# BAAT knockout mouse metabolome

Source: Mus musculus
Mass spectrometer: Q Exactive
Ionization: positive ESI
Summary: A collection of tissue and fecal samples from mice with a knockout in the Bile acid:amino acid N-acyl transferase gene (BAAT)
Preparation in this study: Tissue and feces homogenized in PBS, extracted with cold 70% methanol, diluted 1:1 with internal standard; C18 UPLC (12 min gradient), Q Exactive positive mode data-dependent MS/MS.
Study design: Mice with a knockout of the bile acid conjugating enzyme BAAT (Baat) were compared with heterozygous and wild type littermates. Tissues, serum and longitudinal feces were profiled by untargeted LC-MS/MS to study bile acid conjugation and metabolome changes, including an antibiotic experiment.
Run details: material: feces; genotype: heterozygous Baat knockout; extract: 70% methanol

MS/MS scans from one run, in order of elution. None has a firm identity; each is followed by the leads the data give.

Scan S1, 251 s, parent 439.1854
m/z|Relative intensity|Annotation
70.065|42|C4H8N+
72.081|69|C4H10N+
84.081|10|C5H10N+
86.096|11|C5H12N+
116.070|9|C5H10NO2+
137.060|13|C8H9O2+
147.044|11|C9H7O2+
201.053|55|
213.122|17|C10H17N2O3+
235.074|13|C16H11O2+
256.060|29|C14H10NO4+
263.070|21|C17H11O3+
265.085|11|C17H13O3+
291.064|18|C18H11O4+
298.106|8|C17H16NO4+
323.090|63|C19H15O5+
422.157|47|
439.186|100|C24H27N2O6+ (precursor)
Result: Likely formula C24H26N2O6 ([M+H]+, ion C24H27N2O6+). A better scan would help confirm this. Estimated probability 0.81.

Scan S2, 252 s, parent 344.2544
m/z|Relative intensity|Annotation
72.081|57|C4H10N+
86.096|100|C5H12N+
185.165|41|C10H21N2O+
199.180|6|C11H23N2O+
213.159|29|C11H21N2O2+
227.175|4|C12H23N2O2+
231.170|6|C11H23N2O3+
Result: Tentatively Val-Leu-Ile, CCC(C)C(NC(=O)C(CC(C)C)NC(=O)C(N)C(C)C)C(=O)O or a related isomer (C17H33N3O4, [M+H]+). Class: Polypeptides. Estimated probability 0.52.
Chance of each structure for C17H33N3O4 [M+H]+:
  Val-Ile-Ile, CCC(C)C(NC(=O)C(NC(=O)C(N)C(C)C)C(C)CC)C(=O)O 6%
  Val-Ile-Leu, CCC(C)C(NC(=O)C(N)C(C)C)C(=O)NC(CC(C)C)C(=O)O 4%
  Val-Leu-Ile, CCC(C)C(NC(=O)C(CC(C)C)NC(=O)C(N)C(C)C)C(=O)O 3%
  not listed 87%

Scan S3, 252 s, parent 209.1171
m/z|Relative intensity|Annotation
67.054|20|C5H7+
69.070|21|C5H9+
71.049|33|C4H7O+
79.054|35|C6H7+
81.070|20|C6H9+
93.070|41|C7H9+
95.049|17|C6H7O+
105.070|34|C8H9+
107.049|20|C7H7O+
107.085|54|C8H11+
121.065|42|C8H9O+
121.101|36|C9H13+
131.085|100|C10H11+
145.101|39|C11H13+
149.096|77|C10H13O+
163.111|42|C11H15O+
191.107|38|C12H15O2+
209.116|71|C12H17O3+ (precursor)
Result: Tentatively 12-hydroxyjasmonic acid, O=C(O)CC1CCC(=O)C1CC=CCCO or a related isomer (C12H18O4, [M+H-H2O]+). Estimated probability 0.64.
Chance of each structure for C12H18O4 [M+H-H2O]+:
  12-hydroxyjasmonic acid, O=C(O)CC1CCC(=O)C1CC=CCCO 23%
  4'-hydroxyjasmonic acid, CC(O)C=CCC1C(=O)CCC1CC(=O)O 6%
  not listed 71%

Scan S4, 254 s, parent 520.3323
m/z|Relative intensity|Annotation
70.065|30|
72.081|9|
84.081|13|
86.096|51|
87.044|10|C4H7O2+
89.060|100|C4H9O2+
91.068|12|
98.060|14|
110.071|18|
116.071|40|
120.081|44|
133.086|68|C6H13O3+
177.112|23|C8H17O4+
211.143|18|
239.139|12|
263.138|15|
264.143|11|C11H22NO6+
503.309|28|
Result: Best ion formula, uncertain: C22H50NO12+. Estimated probability 0.77.

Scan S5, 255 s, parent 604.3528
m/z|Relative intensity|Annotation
69.033|25|C4H5O+
70.065|42|
81.034|9|C5H5O+
83.049|13|C5H7O+
84.081|10|
86.096|32|
87.044|46|C4H7O2+
89.060|100|C4H9O2+
99.044|29|C5H7O2+
104.052|10|
110.071|10|
111.044|17|C6H7O2+
133.086|58|C6H13O3+
155.070|18|C8H11O3+
177.112|15|C8H17O4+
287.148|7|C14H23O6+
587.328|31|C26H51O14+
604.354|7|C26H54NO14+ (precursor)
Result: Best ion formula, uncertain: C26H54NO14+. Estimated probability 0.81.

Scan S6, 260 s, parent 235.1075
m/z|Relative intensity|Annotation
91.054|4|C7H7+
91.068|5|
93.070|5|C7H9+
105.070|3|C8H9+
118.065|7|C8H8N+
119.085|4|C9H11+
120.081|5|C8H10N+
145.076|8|C9H9N2+
147.092|29|C9H11N2+
157.100|3|
161.107|12|C10H13N2+
173.070|14|C10H9N2O+
175.111|3|
189.102|16|C11H13N2O+
191.081|61|C10H11N2O2+
202.074|3|
217.097|59|C12H13N2O2+
235.107|100|C12H15N2O3+ (precursor)
Result: [M+H]+ of C12H14N2O3; best candidate, uncertain: 4-(2-hydroxyethyl)-6,7-dimethyl-1H-quinoxaline-2,3-dione, Cc1cc2[nH]c(=O)c(=O)n(CCO)c2cc1C. Estimated probability 0.58.
Chance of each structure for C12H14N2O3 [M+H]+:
  4-(2-hydroxyethyl)-6,7-dimethyl-1H-quinoxaline-2,3-dione, Cc1cc2[nH]c(=O)c(=O)n(CCO)c2cc1C 58%
  not listed 42%

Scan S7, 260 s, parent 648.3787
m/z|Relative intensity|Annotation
69.033|28|C4H5O+
70.065|27|
72.081|15|
83.049|14|C5H7O+
86.096|12|
87.044|53|C4H7O2+
89.060|100|C4H9O2+
99.044|37|C5H7O2+
110.071|8|
111.044|19|C6H7O2+
120.080|10|
133.086|58|C6H13O3+
137.060|8|C8H9O2+
155.070|18|C8H11O3+
173.082|7|
177.112|9|C8H17O4+
239.148|9|C10H23O6+
631.353|31|C28H55O15+
Result: Best ion formula, uncertain: C28H58NO15+. Estimated probability 0.88.

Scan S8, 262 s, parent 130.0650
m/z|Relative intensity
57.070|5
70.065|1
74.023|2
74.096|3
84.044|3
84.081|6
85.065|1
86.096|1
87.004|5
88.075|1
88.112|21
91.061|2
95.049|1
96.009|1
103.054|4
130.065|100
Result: Composition C9H8N+; not identified further. A better scan would help confirm this.

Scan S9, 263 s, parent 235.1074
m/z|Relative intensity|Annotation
81.070|4|C6H9+
93.070|5|C7H9+
105.070|4|C8H9+
118.065|10|C8H8N+
119.086|3|C9H11+
120.080|3|C8H10N+
133.101|4|C10H13+
145.076|6|C9H9N2+
147.091|28|C9H11N2+
161.107|9|C10H13N2+
173.071|17|C10H9N2O+
175.111|4|
189.102|9|C11H13N2O+
189.127|4|
191.081|59|C10H11N2O2+
217.097|55|C12H13N2O2+
218.111|4|
235.107|100|C12H15N2O3+ (precursor)
Result: [M+H]+ of C12H14N2O3; best candidate, uncertain: 4-(2-hydroxyethyl)-6,7-dimethyl-1H-quinoxaline-2,3-dione, Cc1cc2[nH]c(=O)c(=O)n(CCO)c2cc1C. Estimated probability 0.58.
Chance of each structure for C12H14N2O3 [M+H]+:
  4-(2-hydroxyethyl)-6,7-dimethyl-1H-quinoxaline-2,3-dione, Cc1cc2[nH]c(=O)c(=O)n(CCO)c2cc1C 58%
  not listed 42%

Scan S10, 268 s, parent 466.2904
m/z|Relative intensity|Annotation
83.060|6|C4H7N2+
93.045|4|C5H5N2+
95.060|5|C5H7N2+
110.071|100|C5H8N3+
156.077|43|C6H10N3O2+
466.290|55|C24H40N3O6+ (precursor)
Result: Best ion formula, uncertain: C24H40N3O6+. Class: Carboxylic acids and derivatives. Estimated probability 0.64.

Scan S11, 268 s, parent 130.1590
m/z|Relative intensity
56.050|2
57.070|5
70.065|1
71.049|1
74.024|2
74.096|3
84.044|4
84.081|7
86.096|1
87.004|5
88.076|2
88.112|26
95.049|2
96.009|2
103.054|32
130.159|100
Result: Best ion formula, uncertain: C8H20N+.

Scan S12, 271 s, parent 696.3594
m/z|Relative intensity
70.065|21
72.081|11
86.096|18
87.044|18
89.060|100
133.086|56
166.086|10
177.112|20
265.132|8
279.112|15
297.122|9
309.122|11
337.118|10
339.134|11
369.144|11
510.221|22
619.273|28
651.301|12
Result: Mass differences fit C2H7N to 651.301. Fragments with one fitting formula: 133.086 C6H13O3+, 89.060 C4H9O2+, 87.044 C4H7O2+, 86.096 C5H12N+, 72.081 C4H10N+, 70.065 C4H8N+. No formula scored well. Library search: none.

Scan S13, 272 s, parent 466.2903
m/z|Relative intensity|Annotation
67.054|4|C5H7+
69.070|6|C5H9+
79.054|4|C6H7+
83.060|9|C4H7N2+
86.096|4|C5H12N+
95.060|11|C5H7N2+
110.071|100|C5H8N3+
156.076|47|C6H10N3O2+
420.280|5|
466.290|83|C24H40N3O6+ (precursor)
Result: Best ion formula, uncertain: C24H40N3O6+. Class: Carboxylic acids and derivatives. Estimated probability 0.64.

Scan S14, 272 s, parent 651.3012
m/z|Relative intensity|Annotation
136.076|13|C8H10NO+
140.070|17|C7H10NO2+
166.086|29|C9H12NO2+
263.118|14|C17H15N2O+
265.133|19|C17H17N2O+
279.112|46|C17H15N2O2+
297.122|34|C17H17N2O3+
309.123|39|C18H17N2O3+
310.131|14|C18H18N2O3+•
337.117|58|C19H17N2O4+
338.124|23|C19H18N2O4+•
339.133|32|C19H19N2O4+
369.144|31|C20H21N2O5+
371.159|16|C20H23N2O5+
478.196|37|C26H28N3O6+
510.223|71|C27H32N3O7+
619.274|100|C33H39N4O8+
651.300|20|C34H43N4O9+ (precursor)
Result: Likely formula C34H42N4O9 ([M+H]+, ion C34H43N4O9+). Class: Tetrapyrroles and derivatives. Estimated probability 0.81.
Chance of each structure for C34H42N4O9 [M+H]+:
  COC(=O)C1C(=O)c2c([nH]c(CC3NC(=O)C(C)=C3CCO)c2C)C1c1[nH]c(CC2NC(=O)C(CCO)=C2C)c(C)c1CCC(=O)O (in silico) 6%
  COC(=O)C1C(=O)c2c([nH]c(Cc3[nH]c(C=O)c(C)c3CCO)c2C)C1c1[nH]c(CC2NC(=O)C(CO)C2C)c(C)c1CCC(=O)O (in silico) 4%
  not listed 90%

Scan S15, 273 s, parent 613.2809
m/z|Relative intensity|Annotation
70.065|33|C4H8N+
86.096|38|C5H12N+
93.070|8|C7H9+
95.085|8|C7H11+
126.022|100|C2H8NO3S+
147.116|11|C11H15+
157.134|9|C8H17N2O+
159.117|11|C12H15+
161.132|8|C12H17+
187.144|34|C9H19N2O2+
215.139|44|C10H19N2O3+
286.176|18|
319.242|8|
337.251|15|
462.266|44|
480.277|78|
498.287|14|
516.297|9|C26H46NO7S+
Result: Tentatively CC(CCC(=O)NCCS(=O)(=O)O)C1CCC2C3C(OS(=O)(=O)O)C(O)C4CC(O)CCC4(C)C3CCC12C or a related isomer (C26H45NO10S2, [M+NH4]+). Class: Steroids and steroid derivatives. Estimated probability 0.51.
Chance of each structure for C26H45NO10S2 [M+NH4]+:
  CC(CCC(=O)NCCS(=O)(=O)O)C1CCC2C3C(OS(=O)(=O)O)C(O)C4CC(O)CCC4(C)C3CCC12C 26%
  3-Sulfocholyltaurine, CC(CCC(=O)NCCS(=O)(=O)O)C1CCC2C3C(O)CC4CC(OS(=O)(=O)O)CCC4(C)C3CC(O)C12C 4%
  not listed 70%

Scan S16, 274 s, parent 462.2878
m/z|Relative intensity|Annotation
55.054|7|C4H7+
56.050|33|C3H6N+
61.011|14|C2H5S+
71.085|5|C5H11+
81.070|5|C6H9+
83.085|5|C6H11+
87.026|5|C4H7S+
91.068|4|
97.101|6|C7H13+
102.055|9|C4H8NO2+
104.053|54|C4H10NS+
133.032|45|C5H9O2S+
150.058|100|C5H12NO2S+
189.112|5|C9H17O4+
Result: Best ion formula, uncertain: C23H44NO6S+. Estimated probability 0.72.

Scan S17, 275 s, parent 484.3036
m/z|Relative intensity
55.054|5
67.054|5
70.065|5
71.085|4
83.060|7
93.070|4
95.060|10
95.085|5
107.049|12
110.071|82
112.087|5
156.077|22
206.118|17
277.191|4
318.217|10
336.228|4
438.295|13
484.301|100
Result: Fragments with one fitting formula: 156.077 C6H10N3O2+, 112.087 C5H10N3+, 110.071 C5H8N3+, 107.049 C7H7O+, 95.085 C7H11+, 95.060 C5H7N2+, 93.070 C7H9+, 83.060 C4H7N2+, 70.065 C4H8N+, 67.054 C5H7+, 55.054 C4H7+. No formula scored well. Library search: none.

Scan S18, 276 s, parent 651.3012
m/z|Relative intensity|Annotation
136.075|16|C8H10NO+
140.070|23|C7H10NO2+
166.086|49|C9H12NO2+
263.118|18|C17H15N2O+
265.133|26|C17H17N2O+
279.112|74|C17H15N2O2+
297.123|41|C17H17N2O3+
309.123|42|C18H17N2O3+
310.130|17|C18H18N2O3+•
337.118|60|C19H17N2O4+
338.125|24|C19H18N2O4+•
339.133|47|C19H19N2O4+
371.158|20|C20H23N2O5+
385.139|18|C20H21N2O6+
478.197|50|C26H28N3O6+
510.224|25|
619.275|100|C33H39N4O8+
651.298|14|C34H43N4O9+ (precursor)
Result: Likely formula C34H42N4O9 ([M+H]+, ion C34H43N4O9+). Class: Tetrapyrroles and derivatives. Estimated probability 0.81.
Chance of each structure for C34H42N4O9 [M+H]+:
  COC(=O)C1C(=O)c2c([nH]c(CC3NC(=O)C(C)=C3CCO)c2C)C1c1[nH]c(CC2NC(=O)C(CCO)=C2C)c(C)c1CCC(=O)O (in silico) 6%
  COC(=O)C1C(=O)c2c([nH]c(Cc3[nH]c(C=O)c(C)c3CCO)c2C)C1c1[nH]c(CC2NC(=O)C(CO)C2C)c(C)c1CCC(=O)O (in silico) 4%
  not listed 90%

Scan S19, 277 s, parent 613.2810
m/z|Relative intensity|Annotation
67.054|13|C5H7+
70.065|26|C4H8N+
81.070|14|C6H9+
86.096|15|C5H12N+
93.070|12|C7H9+
107.086|13|C8H11+
119.085|14|C9H11+
126.022|100|C2H8NO3S+
133.101|15|C10H13+
159.117|12|C12H15+
209.132|13|
213.163|14|C16H21+
215.139|15|C10H19N2O3+
227.143|14|C16H19O+
337.252|33|
462.266|96|
480.277|72|
560.230|14|
Result: Tentatively 3-Sulfocholyltaurine, CC(CCC(=O)NCCS(=O)(=O)O)C1CCC2C3C(O)CC4CC(OS(=O)(=O)O)CCC4(C)C3CC(O)C12C or a related isomer (C26H45NO10S2, [M+NH4]+). Class: Steroids and steroid derivatives. Estimated probability 0.52.
Chance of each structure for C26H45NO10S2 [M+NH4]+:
  3-Sulfocholyltaurine, CC(CCC(=O)NCCS(=O)(=O)O)C1CCC2C3C(O)CC4CC(OS(=O)(=O)O)CCC4(C)C3CC(O)C12C 26%
  CC(CCC(=O)NCCS(=O)(=O)O)C1CCC2C3C(OS(=O)(=O)O)CC4CC(O)CCC4(C)C3CC(O)C12C 16%
  not listed 58%

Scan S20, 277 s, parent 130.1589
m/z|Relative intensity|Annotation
57.070|5|C4H9+
70.065|1|
74.023|2|
74.096|4|C4H12N+
84.044|4|
84.081|10|
86.096|2|C5H12N+
87.004|7|
88.076|3|
88.112|29|C5H14N+
89.059|2|
103.054|8|
130.159|100|C8H20N+ (precursor)
Result: Composition C8H20N+; not identified further. Class: Organonitrogen compounds. A better scan would help confirm this. Estimated probability 0.96.

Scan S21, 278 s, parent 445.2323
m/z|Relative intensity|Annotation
72.081|68|C4H10N+
86.096|5|C5H12N+
89.060|6|
137.060|100|C8H9O2+
179.070|15|C10H11O3+
249.159|4|C14H21N2O2+
250.143|56|C14H20NO3+
267.170|46|C14H23N2O3+
445.233|41|C24H33N2O6+ (precursor)
Result: [M+H]+ of C24H32N2O6; best candidate, uncertain: JBIR-94, COc1cc(CCC(=O)NCCCCNC(=O)CCc2ccc(O)c(OC)c2)ccc1O. Class: Phenols. Estimated probability 0.68.
Chance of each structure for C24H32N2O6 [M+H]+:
  JBIR-94, COc1cc(CCC(=O)NCCCCNC(=O)CCc2ccc(O)c(OC)c2)ccc1O 68%
  not listed 32%

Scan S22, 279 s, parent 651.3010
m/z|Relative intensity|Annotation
140.070|22|C7H10NO2+
166.086|44|C9H12NO2+
263.117|15|C17H15N2O+
265.133|22|C17H17N2O+
279.112|65|C17H15N2O2+
297.122|30|C17H17N2O3+
309.123|45|C18H17N2O3+
310.130|14|C18H18N2O3+•
337.118|61|C19H17N2O4+
338.125|22|C19H18N2O4+•
339.133|42|C19H19N2O4+
369.144|15|C20H21N2O5+
371.159|21|C20H23N2O5+
385.139|16|C20H21N2O6+
478.197|49|C26H28N3O6+
510.223|36|C27H32N3O7+
619.275|100|C33H39N4O8+
651.300|16|C34H43N4O9+ (precursor)
Result: Likely formula C34H42N4O9 ([M+H]+, ion C34H43N4O9+). Class: Tetrapyrroles and derivatives. Estimated probability 0.81.
Chance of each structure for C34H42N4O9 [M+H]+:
  COC(=O)C1C(=O)c2c([nH]c(CC3NC(=O)C(C)=C3CCO)c2C)C1c1[nH]c(CC2NC(=O)C(CCO)=C2C)c(C)c1CCC(=O)O (in silico) 6%
  COC(=O)C1C(=O)c2c([nH]c(Cc3[nH]c(C=O)c(C)c3CCO)c2C)C1c1[nH]c(CC2NC(=O)C(CO)C2C)c(C)c1CCC(=O)O (in silico) 4%
  not listed 90%

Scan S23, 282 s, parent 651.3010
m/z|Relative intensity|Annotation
87.044|21|C4H7O2+
89.060|100|
133.086|43|
140.070|20|C7H10NO2+
166.086|35|C9H12NO2+
177.112|13|
265.133|16|C17H17N2O+
279.112|41|C17H15N2O2+
297.122|27|C17H17N2O3+
309.122|31|C18H17N2O3+
337.117|38|C19H17N2O4+
338.125|13|C19H18N2O4+•
339.133|29|C19H19N2O4+
369.143|15|C20H21N2O5+
385.138|15|C20H21N2O6+
478.196|36|C26H28N3O6+
510.223|29|C27H32N3O7+
619.275|75|C33H39N4O8+
Result: Best ion formula, uncertain: C34H43N4O9+. Estimated probability 0.58.

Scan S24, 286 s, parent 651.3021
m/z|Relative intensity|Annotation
73.028|8|C3H5O2+
87.044|25|C4H7O2+
89.060|100|
90.063|6|
95.049|7|C6H7O+
111.044|8|C6H7O2+
133.086|50|
134.089|5|
137.060|4|C8H9O2+
166.086|5|C9H12NO2+
177.112|14|
195.123|5|
279.112|6|C17H15N2O2+
337.118|6|C19H17N2O4+
339.133|5|C19H19N2O4+
478.196|5|C26H28N3O6+
510.222|4|C27H32N3O7+
619.276|11|C33H39N4O8+
Result: Likely formula C34H42N4O9 ([M+H]+, ion C34H43N4O9+). A better scan would help confirm this. Estimated probability 0.76.

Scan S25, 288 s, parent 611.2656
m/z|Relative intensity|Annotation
126.022|83|C2H8NO3S+
157.101|14|C12H13+
183.116|12|C14H15+
185.132|16|C14H17+
208.063|29|C7H14NO4S+
209.132|14|
225.163|15|C17H21+
227.142|21|C16H19O+
229.156|14|
235.148|19|
253.157|14|
335.236|70|
353.247|13|
460.251|46|
478.262|100|C22H40NO10+
496.272|45|
514.281|75|C26H44NO7S+
531.309|23|C26H47N2O7S+
Result: Likely formula C26H43NO10S2 ([M+NH4]+, ion C26H47N2O10S2+). Estimated probability 0.84.
Chance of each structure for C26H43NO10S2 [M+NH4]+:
  CC(CCC(=O)NCCS(=O)(=O)O)C1CCC2C3C(=O)CC4CC(OS(=O)(=O)O)CCC4(C)C3CC(O)C12C (in silico) 6%
  CC(CCC(=O)NCCS(=O)(=O)O)C1CCC2C3C(OS(=O)(=O)O)CC4CC(=O)CCC4(C)C3CC(O)C12C (in silico) 4%
  not listed 90%
